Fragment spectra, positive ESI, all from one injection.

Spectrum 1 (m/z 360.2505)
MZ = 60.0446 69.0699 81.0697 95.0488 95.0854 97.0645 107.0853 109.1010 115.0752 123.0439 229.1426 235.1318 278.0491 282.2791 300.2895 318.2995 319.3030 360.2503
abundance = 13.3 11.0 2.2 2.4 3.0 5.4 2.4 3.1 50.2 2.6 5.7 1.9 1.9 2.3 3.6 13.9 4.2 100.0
Ion formula probably C20H35NNaO3+. Another ion of the same compound would help confirm this. Retention 5.9 min.
Assigned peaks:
- 360.2503 precursor
- 229.1426 C13H20NNaO+•
- 123.0439 C7H7O2+
- 115.0752 C6H11O2+
- 109.1010 C8H13+
- 107.0853 C8H11+
- 97.0645 C6H9O+
- 95.0854 C7H11+
- 95.0488 C6H7O+
- 81.0697 C6H9+
- 69.0699 C5H9+
- 60.0446 C2H6NO+

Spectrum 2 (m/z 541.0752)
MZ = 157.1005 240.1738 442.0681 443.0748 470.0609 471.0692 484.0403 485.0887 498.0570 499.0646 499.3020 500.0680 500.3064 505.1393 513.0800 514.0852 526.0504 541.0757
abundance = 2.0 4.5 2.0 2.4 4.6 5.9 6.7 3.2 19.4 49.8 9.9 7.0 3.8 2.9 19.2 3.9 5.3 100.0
Ion C29H17O11+, likely [M+H]+ of C29H16O11; structure open. Retention 5.9 min.
Assigned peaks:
- 541.0757 precursor
- 513.0800 C28H17O10+ loss of CO
- 499.0646 C27H15O10+ loss of C2H2O
- 498.0570 C27H14O10+•
- 471.0692 C26H15O9+ loss of C3H2O2
- 443.0748 C25H15O8+ loss of C4H2O3

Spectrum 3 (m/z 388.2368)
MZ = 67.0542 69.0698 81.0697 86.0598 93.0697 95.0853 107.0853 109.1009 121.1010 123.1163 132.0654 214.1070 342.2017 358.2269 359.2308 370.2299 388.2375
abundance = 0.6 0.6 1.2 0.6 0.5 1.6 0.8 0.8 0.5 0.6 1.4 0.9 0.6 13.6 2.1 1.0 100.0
Mass differences fit CH2O to 358.2269. Low-mass fragments fit 132.0654 C5H10NO3+, 109.1009 C8H13+, 107.0853 C8H11+, 95.0853 C7H11+, 81.0697 C6H9+. Candidate ion formulas, none certain: C25H30N3O+ (score 0.20, explains 69%). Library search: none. Retention 5.9 min.

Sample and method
Species: Alternaria
MS platform: Q Exactive
Study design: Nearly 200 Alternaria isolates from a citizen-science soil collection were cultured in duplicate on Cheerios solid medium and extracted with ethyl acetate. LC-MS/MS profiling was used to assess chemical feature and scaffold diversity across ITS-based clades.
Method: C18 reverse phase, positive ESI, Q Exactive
Extract: ethyl acetate
Time: 3 weeks
Material: fungal culture extract
Data set: Chemical and Genetic Fungal Diversity
